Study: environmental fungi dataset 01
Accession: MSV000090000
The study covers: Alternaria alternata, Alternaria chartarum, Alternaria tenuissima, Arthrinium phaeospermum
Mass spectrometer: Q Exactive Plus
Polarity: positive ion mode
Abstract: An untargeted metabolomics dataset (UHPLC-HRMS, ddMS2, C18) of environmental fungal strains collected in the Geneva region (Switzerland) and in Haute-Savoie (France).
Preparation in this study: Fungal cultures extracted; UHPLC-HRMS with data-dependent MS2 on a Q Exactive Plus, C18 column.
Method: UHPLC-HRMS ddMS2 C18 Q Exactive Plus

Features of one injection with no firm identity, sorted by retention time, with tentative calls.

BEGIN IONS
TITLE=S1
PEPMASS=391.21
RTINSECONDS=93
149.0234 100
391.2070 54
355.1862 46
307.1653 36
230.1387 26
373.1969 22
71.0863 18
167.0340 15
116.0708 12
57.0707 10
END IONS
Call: By mass alone: 167.0340 C8H7O4+, 149.0234 C8H5O3+, 116.0708 C5H10NO2+. No confident formula. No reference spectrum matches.

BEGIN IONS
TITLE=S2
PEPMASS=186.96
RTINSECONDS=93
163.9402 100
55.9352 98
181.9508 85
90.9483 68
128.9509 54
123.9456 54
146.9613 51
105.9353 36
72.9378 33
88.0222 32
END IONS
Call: Likely inorganic or metal-containing ion.

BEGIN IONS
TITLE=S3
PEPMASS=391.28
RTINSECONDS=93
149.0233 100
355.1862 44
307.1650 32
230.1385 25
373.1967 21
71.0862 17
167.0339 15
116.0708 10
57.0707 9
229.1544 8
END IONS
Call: By mass alone: 149.0233 C8H5O3+, 116.0708 C5H10NO2+. No confident formula. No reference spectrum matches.

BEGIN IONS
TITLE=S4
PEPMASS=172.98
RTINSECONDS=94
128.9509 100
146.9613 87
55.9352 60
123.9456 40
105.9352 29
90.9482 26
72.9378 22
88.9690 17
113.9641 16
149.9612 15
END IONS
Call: Likely inorganic or metal-containing ion.

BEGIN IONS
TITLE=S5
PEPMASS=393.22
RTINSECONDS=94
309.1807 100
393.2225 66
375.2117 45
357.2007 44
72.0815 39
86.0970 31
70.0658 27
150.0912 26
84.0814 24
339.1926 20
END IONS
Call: By mass alone: 150.0912 C9H12NO+, 86.0970 C5H12N+, 84.0814 C5H10N+, 70.0658 C4H8N+. No confident formula. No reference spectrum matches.

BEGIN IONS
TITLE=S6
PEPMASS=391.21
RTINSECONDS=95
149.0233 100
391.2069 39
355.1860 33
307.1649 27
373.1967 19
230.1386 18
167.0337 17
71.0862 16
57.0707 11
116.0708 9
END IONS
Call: By mass alone: 149.0233 C8H5O3+, 116.0708 C5H10NO2+. No confident formula. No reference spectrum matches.

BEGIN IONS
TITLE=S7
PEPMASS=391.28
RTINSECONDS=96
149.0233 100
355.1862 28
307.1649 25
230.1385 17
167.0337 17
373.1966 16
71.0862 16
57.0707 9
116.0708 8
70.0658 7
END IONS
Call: By mass alone: 149.0233 C8H5O3+, 116.0708 C5H10NO2+. No confident formula. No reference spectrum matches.

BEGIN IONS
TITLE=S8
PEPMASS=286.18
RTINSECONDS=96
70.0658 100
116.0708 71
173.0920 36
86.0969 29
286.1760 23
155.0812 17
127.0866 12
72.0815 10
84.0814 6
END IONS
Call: By mass alone: 116.0708 C5H10NO2+, 86.0969 C5H12N+. No confident formula. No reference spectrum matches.

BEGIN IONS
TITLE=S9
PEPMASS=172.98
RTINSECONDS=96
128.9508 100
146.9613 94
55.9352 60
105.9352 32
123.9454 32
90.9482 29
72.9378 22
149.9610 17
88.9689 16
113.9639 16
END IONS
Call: Likely inorganic or metal-containing ion.

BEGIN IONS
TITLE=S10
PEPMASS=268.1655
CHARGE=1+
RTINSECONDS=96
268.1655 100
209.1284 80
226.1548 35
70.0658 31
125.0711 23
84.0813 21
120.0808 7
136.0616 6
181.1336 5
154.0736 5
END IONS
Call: By mass alone: 125.0711 C6H9N2O+, 120.0808 C8H10N+, 84.0813 C5H10N+. No confident formula. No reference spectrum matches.

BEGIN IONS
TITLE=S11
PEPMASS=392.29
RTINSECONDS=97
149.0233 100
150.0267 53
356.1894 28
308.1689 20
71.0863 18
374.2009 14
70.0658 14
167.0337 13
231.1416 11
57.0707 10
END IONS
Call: By mass alone: 149.0233 C8H5O3+. No confident formula. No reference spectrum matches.

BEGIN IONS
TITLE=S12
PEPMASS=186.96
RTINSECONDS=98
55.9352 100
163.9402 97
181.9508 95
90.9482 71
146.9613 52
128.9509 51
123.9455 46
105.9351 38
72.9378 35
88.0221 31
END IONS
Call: Likely inorganic or metal-containing ion.

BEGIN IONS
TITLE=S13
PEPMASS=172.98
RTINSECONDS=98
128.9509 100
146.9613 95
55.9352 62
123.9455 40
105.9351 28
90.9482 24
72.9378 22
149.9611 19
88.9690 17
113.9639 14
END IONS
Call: Likely inorganic or metal-containing ion.

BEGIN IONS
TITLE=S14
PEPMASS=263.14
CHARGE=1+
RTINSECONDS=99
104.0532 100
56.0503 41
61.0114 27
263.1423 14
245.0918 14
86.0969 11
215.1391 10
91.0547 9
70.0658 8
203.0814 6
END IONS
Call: By mass alone: 91.0547 C7H7+, 86.0969 C5H12N+. No confident formula. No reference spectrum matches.

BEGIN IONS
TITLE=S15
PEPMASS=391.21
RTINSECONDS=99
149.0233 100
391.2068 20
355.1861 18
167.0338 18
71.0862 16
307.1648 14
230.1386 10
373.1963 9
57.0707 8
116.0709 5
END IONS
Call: By mass alone: 149.0233 C8H5O3+. No confident formula. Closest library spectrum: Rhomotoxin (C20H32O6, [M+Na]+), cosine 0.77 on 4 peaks; too weak to name it.

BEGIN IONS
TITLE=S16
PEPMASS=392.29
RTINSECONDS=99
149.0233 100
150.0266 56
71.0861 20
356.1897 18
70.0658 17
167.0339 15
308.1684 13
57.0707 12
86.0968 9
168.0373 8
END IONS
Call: By mass alone: 149.0233 C8H5O3+, 86.0968 C5H12N+, 71.0861 C5H11+. No confident formula. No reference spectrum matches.

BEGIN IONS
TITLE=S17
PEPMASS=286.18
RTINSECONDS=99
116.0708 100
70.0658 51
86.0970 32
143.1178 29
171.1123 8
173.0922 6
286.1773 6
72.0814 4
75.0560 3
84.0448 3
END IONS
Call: By mass alone: 116.0708 C5H10NO2+, 86.0970 C5H12N+. No confident formula. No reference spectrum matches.

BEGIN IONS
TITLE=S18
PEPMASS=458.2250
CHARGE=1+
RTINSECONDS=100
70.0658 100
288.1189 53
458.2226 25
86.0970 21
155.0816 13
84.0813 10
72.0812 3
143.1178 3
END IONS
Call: By mass alone: 155.0816 C7H11N2O2+, 86.0970 C5H12N+, 84.0813 C5H10N+. No confident formula. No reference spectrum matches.

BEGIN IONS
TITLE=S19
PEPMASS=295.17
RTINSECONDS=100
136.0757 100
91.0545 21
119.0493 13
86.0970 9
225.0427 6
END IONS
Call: By mass alone: 91.0545 C7H7+, 86.0970 C5H12N+. No confident formula. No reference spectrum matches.

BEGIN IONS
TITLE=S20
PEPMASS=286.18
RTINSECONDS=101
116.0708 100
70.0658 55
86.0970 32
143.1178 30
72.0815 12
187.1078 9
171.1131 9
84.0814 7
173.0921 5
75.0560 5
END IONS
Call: By mass alone: 116.0708 C5H10NO2+, 86.0970 C5H12N+, 84.0814 C5H10N+. No confident formula. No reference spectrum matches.

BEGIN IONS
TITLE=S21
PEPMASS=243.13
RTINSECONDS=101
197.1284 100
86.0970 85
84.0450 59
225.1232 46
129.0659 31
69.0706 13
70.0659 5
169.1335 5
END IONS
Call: By mass alone: 84.0450 C4H6NO+. No confident formula. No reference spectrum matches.

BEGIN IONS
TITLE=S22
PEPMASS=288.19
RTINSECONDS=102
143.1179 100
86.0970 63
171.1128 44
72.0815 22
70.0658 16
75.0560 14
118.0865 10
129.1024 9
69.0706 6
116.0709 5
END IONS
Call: By mass alone: 171.1128 C8H15N2O2+, 143.1179 C7H15N2O+, 129.1024 C6H13N2O+, 118.0865 C5H12NO2+, 86.0970 C5H12N+. No confident formula. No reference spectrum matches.

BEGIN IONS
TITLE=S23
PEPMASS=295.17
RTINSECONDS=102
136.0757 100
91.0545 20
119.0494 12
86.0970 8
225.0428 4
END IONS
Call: By mass alone: 91.0545 C7H7+, 86.0970 C5H12N+. No confident formula. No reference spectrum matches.

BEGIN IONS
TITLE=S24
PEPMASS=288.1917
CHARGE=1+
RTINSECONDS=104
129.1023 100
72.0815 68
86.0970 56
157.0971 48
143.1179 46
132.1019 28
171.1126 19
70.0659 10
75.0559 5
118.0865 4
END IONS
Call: By mass alone: 157.0971 C7H13N2O2+, 143.1179 C7H15N2O+, 132.1019 C6H14NO2+, 129.1023 C6H13N2O+, 86.0970 C5H12N+, 75.0559 C2H7N2O+. No confident formula. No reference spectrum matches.

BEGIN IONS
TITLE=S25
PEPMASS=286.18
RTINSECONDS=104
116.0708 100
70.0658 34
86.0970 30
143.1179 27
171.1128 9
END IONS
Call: By mass alone: 116.0708 C5H10NO2+, 86.0970 C5H12N+. No confident formula. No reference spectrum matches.

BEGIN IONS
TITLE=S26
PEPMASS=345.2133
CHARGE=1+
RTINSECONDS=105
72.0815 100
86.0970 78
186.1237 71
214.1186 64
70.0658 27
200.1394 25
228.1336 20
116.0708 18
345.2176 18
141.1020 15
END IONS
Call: By mass alone: 116.0708 C5H10NO2+, 86.0970 C5H12N+. No confident formula. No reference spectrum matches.

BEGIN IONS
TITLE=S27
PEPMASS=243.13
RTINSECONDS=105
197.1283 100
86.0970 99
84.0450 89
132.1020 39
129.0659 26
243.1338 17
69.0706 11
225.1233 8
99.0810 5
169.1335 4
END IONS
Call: By mass alone: 132.1020 C6H14NO2+. No confident formula. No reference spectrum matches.

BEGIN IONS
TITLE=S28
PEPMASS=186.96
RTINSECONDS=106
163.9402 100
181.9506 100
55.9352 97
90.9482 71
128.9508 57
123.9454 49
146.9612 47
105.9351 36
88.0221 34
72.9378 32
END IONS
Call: Likely inorganic or metal-containing ion.

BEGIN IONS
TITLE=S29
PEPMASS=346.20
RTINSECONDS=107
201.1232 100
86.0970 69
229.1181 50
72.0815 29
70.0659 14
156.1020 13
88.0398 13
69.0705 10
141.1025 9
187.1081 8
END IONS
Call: By mass alone: 156.1020 C8H14NO2+, 141.1025 C7H13N2O+, 88.0398 C3H6NO2+, 86.0970 C5H12N+, 69.0705 C5H9+. No confident formula. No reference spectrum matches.

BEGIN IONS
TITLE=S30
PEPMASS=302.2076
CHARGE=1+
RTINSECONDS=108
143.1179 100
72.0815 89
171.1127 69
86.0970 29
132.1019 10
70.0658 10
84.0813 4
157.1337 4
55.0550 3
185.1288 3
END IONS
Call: By mass alone: 171.1127 C8H15N2O2+, 143.1179 C7H15N2O+, 132.1019 C6H14NO2+, 86.0970 C5H12N+. No confident formula. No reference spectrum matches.
